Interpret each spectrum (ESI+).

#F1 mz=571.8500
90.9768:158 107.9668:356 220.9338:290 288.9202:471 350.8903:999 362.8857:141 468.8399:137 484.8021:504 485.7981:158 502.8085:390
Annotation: Reads as inorganic or metal-containing ion. (p = 0.65). RT = 2.2 min

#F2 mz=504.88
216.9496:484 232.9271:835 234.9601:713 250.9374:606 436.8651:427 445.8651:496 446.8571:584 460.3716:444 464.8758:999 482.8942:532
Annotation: Reads as inorganic or metal-containing ion. (p = 0.65). RT = 2.3 min

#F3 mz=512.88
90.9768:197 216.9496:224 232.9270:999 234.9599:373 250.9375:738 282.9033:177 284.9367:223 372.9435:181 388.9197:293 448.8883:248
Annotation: Reads as inorganic or metal-containing ion. (p = 0.65). RT = 2.5 min

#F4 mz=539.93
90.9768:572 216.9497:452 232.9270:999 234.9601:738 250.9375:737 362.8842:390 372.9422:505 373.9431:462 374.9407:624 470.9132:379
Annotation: Reads as inorganic or metal-containing ion. (p = 0.80). RT = 2.5 min

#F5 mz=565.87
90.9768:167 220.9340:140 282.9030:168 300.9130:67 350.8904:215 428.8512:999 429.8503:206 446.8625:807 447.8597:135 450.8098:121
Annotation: Reads as inorganic or metal-containing ion. (p = 0.80). RT = 2.2 min

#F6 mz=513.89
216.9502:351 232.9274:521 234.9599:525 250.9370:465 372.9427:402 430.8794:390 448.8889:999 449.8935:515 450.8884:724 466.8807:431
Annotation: Reads as inorganic or metal-containing ion. (p = 0.65). RT = 2.3 min

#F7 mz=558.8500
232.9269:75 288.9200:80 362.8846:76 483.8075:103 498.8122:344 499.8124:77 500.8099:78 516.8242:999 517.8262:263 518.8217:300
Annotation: Reads as inorganic or metal-containing ion. (p = 0.80). RT = 2.1 min

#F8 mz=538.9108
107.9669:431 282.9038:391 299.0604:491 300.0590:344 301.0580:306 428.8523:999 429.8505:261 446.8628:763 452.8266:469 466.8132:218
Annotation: Reads as inorganic or metal-containing ion. (p = 0.80). RT = 2.1 min

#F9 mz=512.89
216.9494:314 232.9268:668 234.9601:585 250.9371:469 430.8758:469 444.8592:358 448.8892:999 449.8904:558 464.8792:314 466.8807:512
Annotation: Reads as inorganic or metal-containing ion. (p = 0.80). RT = 2.3 min

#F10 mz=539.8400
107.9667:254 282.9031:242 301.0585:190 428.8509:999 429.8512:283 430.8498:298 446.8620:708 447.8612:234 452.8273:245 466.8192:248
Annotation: Reads as inorganic or metal-containing ion. (p = 0.80). RT = 2.2 min

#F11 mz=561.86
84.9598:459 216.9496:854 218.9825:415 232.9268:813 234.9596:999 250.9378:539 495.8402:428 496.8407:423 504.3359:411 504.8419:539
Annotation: Reads as inorganic or metal-containing ion. (p = 0.65). RT = 2.4 min

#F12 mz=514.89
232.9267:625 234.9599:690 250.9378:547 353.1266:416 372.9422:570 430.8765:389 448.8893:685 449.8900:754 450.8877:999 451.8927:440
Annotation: Reads as inorganic or metal-containing ion. (p = 0.65). RT = 2.3 min

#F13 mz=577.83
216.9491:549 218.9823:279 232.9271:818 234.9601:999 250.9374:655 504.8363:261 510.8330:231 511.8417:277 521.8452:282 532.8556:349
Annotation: Reads as inorganic or metal-containing ion. (p = 0.65). RT = 2.4 min

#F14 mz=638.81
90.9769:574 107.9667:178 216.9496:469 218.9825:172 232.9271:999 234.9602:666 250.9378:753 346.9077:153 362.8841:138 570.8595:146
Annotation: Reads as inorganic or metal-containing ion. (p = 0.65). RT = 2.5 min

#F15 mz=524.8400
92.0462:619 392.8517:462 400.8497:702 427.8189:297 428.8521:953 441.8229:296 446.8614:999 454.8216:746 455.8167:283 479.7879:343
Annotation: Reads as inorganic or metal-containing ion. (p = 0.65). RT = 2.1 min

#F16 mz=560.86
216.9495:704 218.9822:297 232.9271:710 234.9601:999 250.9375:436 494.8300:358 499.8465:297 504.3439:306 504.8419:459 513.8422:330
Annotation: Reads as inorganic or metal-containing ion. (p = 0.65). RT = 2.4 min

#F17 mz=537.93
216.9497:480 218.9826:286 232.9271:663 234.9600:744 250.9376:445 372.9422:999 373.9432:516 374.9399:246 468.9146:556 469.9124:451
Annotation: Reads as inorganic or metal-containing ion. (p = 0.80). RT = 2.4 min

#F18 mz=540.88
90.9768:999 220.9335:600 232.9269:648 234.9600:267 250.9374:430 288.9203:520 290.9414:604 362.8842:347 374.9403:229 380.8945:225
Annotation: Reads as inorganic or metal-containing ion. (p = 0.80). RT = 2.5 min

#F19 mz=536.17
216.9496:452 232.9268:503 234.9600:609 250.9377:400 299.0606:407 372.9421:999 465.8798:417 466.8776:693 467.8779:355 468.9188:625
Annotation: Reads as siloxane background ion. A better scan would help confirm this. (p = 0.93). RT = 2.4 min

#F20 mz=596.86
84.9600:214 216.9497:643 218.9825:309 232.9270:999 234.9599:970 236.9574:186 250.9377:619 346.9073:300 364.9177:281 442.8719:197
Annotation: Reads as inorganic or metal-containing ion. (p = 0.65). RT = 2.4 min

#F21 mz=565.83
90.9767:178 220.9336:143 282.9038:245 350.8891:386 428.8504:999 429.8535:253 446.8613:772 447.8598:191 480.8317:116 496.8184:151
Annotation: Reads as inorganic or metal-containing ion. (p = 0.80). RT = 2.1 min

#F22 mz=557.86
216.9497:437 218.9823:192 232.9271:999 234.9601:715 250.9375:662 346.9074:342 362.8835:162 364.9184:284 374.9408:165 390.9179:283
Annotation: Reads as inorganic or metal-containing ion. (p = 0.80). RT = 2.4 min

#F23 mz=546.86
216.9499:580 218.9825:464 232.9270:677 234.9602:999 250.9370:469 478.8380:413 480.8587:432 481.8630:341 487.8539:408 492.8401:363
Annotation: Reads as inorganic or metal-containing ion. (p = 0.65). RT = 2.3 min

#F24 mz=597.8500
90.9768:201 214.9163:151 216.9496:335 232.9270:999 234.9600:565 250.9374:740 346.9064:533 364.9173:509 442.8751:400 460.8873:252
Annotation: Reads as inorganic or metal-containing ion. (p = 0.65). RT = 2.5 min

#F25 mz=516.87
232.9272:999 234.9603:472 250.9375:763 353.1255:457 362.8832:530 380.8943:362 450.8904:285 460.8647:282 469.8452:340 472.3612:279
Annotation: Reads as inorganic or metal-containing ion. (p = 0.65). RT = 2.3 min

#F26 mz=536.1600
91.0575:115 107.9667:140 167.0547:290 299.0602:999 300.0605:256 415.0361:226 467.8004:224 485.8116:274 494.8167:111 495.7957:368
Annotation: Reads as siloxane background ion. (p = 0.95). RT = 2.2 min

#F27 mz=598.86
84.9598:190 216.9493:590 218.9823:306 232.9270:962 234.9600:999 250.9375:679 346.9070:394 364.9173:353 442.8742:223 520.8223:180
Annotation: Reads as inorganic or metal-containing ion. (p = 0.65). RT = 2.4 min

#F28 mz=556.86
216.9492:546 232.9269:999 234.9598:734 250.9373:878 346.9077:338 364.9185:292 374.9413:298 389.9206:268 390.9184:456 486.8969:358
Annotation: Reads as inorganic or metal-containing ion. (p = 0.80). RT = 2.3 min

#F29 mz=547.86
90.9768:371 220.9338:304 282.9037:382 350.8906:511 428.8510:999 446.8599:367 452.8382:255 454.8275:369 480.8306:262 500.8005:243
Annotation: Reads as inorganic or metal-containing ion. (p = 0.80). RT = 2.1 min

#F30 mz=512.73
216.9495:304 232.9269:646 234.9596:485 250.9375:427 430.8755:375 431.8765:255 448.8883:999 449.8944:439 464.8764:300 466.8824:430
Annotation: Reads as inorganic or metal-containing ion. (p = 0.65). RT = 2.3 min

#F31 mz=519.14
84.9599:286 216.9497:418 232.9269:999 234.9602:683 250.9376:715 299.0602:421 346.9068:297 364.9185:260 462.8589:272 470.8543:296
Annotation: Reads as siloxane background ion. A better scan would help confirm this. (p = 0.93). RT = 2.3 min

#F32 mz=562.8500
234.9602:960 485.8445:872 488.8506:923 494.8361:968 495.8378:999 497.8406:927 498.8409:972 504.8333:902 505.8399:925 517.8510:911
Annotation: Reads as inorganic or metal-containing ion. (p = 0.65). RT = 2.4 min

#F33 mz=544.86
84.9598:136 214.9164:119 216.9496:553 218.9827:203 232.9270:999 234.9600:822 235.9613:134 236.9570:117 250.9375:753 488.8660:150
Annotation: Reads as inorganic or metal-containing ion. (p = 0.65). RT = 2.4 min

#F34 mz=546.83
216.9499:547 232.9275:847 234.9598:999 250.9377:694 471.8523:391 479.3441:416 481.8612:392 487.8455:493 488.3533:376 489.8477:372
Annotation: Reads as inorganic or metal-containing ion. (p = 0.65). RT = 2.3 min

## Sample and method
Sample origin: Nostoc punctiforme
Instrument: Q Exactive
Preparation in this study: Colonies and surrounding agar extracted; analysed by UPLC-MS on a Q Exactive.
Extract: agar surrounding colonies
Strain: ATCC 29133 (PCC 73102)
Genotype: pks2 knockout
Data set: Nostoc punctiforme ATCC 29133
Accession: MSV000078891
